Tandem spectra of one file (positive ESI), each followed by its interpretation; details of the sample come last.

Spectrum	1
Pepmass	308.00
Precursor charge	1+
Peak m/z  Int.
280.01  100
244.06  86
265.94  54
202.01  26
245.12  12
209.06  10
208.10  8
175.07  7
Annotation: Likely inorganic or metal-containing ion. A better scan would help confirm this. Estimated probability 0.78. It comes off at 1.3 min. Energy setting: 35.

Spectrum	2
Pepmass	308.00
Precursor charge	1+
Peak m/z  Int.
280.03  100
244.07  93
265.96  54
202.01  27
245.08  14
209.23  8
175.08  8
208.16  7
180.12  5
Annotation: Likely inorganic or metal-containing ion. A better scan would help confirm this. Estimated probability 0.78. It comes off at 1.2 min. Energy setting: 35.

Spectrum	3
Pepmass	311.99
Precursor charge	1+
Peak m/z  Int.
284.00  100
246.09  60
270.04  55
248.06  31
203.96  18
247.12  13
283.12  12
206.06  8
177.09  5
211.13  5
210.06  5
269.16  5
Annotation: Likely metal adduct ion. A better scan would help confirm this. Estimated probability 0.69. It comes off at 1.5 min. Energy setting: 35.

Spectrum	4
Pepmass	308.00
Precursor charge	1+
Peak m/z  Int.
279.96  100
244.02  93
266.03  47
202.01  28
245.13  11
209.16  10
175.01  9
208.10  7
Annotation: Likely inorganic or metal-containing ion. A better scan would help confirm this. Estimated probability 0.78. It comes off at 1.5 min. Energy setting: 35.

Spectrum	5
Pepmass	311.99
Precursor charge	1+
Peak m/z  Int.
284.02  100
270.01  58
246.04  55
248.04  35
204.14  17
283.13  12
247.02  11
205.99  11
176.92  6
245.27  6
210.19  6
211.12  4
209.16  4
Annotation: Likely metal adduct ion. A better scan would help confirm this. Estimated probability 0.69. It comes off at 1.4 min. Energy setting: 35.

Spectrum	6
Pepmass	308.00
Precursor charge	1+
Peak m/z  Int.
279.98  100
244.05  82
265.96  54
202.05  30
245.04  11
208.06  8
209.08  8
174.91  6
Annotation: Likely inorganic or metal-containing ion. A better scan would help confirm this. Estimated probability 0.78. It comes off at 1.5 min. Energy setting: 35.

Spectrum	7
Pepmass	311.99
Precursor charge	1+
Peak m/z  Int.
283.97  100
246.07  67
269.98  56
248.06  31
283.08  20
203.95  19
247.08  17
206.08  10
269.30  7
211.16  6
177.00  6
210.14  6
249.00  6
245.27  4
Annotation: Likely inorganic or metal-containing ion. A better scan would help confirm this. Estimated probability 0.78. It comes off at 1.4 min. Energy setting: 35.

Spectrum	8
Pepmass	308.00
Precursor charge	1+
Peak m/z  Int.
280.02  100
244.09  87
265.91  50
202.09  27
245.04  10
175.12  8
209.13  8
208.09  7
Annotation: Likely inorganic or metal-containing ion. A better scan would help confirm this. Estimated probability 0.78. It comes off at 1.3 min. Energy setting: 35.

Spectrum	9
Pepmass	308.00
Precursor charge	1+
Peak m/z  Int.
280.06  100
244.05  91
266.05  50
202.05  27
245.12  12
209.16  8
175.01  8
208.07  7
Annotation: Likely inorganic or metal-containing ion. A better scan would help confirm this. Estimated probability 0.78. It comes off at 1.5 min. Energy setting: 35.

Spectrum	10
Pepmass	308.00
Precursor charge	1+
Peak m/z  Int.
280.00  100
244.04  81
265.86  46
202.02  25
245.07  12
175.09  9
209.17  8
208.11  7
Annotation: Likely inorganic or metal-containing ion. A better scan would help confirm this. Estimated probability 0.78. It comes off at 1.4 min. Energy setting: 35.

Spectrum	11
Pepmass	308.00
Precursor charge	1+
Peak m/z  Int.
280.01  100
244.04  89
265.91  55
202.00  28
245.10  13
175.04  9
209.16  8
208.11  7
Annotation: Likely inorganic or metal-containing ion. A better scan would help confirm this. Estimated probability 0.78. It comes off at 1.4 min. Energy setting: 35.

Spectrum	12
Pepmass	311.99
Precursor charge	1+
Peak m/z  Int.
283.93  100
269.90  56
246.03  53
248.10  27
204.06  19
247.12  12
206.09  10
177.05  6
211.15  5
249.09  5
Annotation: Likely metal adduct ion. A better scan would help confirm this. Estimated probability 0.69. It comes off at 1.3 min. Energy setting: 35.

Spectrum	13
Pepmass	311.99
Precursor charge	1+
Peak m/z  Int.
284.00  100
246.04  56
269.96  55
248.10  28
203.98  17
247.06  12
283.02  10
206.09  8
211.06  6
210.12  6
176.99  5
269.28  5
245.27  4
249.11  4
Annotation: Likely metal adduct ion. A better scan would help confirm this. Estimated probability 0.69. It comes off at 1.3 min. Energy setting: 35.

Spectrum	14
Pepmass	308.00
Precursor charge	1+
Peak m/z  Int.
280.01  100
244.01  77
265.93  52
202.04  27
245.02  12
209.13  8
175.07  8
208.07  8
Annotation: Likely inorganic or metal-containing ion. A better scan would help confirm this. Estimated probability 0.78. It comes off at 1.6 min. Energy setting: 35.

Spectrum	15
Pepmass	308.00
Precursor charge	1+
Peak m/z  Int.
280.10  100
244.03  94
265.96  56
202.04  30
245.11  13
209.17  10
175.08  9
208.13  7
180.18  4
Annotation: Likely inorganic or metal-containing ion. A better scan would help confirm this. Estimated probability 0.78. It comes off at 1.6 min. Energy setting: 35.

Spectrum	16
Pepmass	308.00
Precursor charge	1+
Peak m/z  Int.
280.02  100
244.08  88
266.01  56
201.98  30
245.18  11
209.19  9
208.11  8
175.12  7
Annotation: Likely inorganic or metal-containing ion. A better scan would help confirm this. Estimated probability 0.78. It comes off at 1.6 min. Energy setting: 35.

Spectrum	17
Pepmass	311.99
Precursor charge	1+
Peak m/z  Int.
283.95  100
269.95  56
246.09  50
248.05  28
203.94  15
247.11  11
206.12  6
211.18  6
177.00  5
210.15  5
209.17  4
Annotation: Likely metal adduct ion. A better scan would help confirm this. Estimated probability 0.69. It comes off at 1.3 min. Energy setting: 35.

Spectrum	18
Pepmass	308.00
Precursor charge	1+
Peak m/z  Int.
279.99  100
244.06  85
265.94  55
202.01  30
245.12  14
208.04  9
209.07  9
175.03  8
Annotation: Likely inorganic or metal-containing ion. A better scan would help confirm this. Estimated probability 0.78. It comes off at 1.7 min. Energy setting: 35.

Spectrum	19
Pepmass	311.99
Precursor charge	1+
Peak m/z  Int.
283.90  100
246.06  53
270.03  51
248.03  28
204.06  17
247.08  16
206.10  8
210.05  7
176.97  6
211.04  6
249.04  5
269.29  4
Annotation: Likely inorganic or metal-containing ion. A better scan would help confirm this. Estimated probability 0.78. It comes off at 1.4 min. Energy setting: 35.

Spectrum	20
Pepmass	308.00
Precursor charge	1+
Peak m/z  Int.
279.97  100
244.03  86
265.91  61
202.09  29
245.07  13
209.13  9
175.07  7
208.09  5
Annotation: Likely inorganic or metal-containing ion. Estimated probability 0.80. It comes off at 1.4 min. Energy setting: 35.

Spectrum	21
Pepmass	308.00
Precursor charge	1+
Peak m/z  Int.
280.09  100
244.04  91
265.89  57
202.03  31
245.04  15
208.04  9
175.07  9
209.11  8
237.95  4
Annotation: Likely inorganic or metal-containing ion. A better scan would help confirm this. Estimated probability 0.78. It comes off at 1.5 min. Energy setting: 35.

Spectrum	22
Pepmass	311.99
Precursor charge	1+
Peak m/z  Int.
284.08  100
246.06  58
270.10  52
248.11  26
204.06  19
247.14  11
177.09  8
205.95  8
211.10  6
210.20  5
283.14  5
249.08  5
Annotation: Likely inorganic or metal-containing ion. A better scan would help confirm this. Estimated probability 0.78. It comes off at 1.3 min. Energy setting: 35.

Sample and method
Source given for the study: Brassica oleracea var. capitata
MS platform: LTQ-FT (Thermo Fisher Scientific)
Run details: tissue: leaf; organism: Brassica oleracea var. capitata; cultivar: Satsukiou
Title: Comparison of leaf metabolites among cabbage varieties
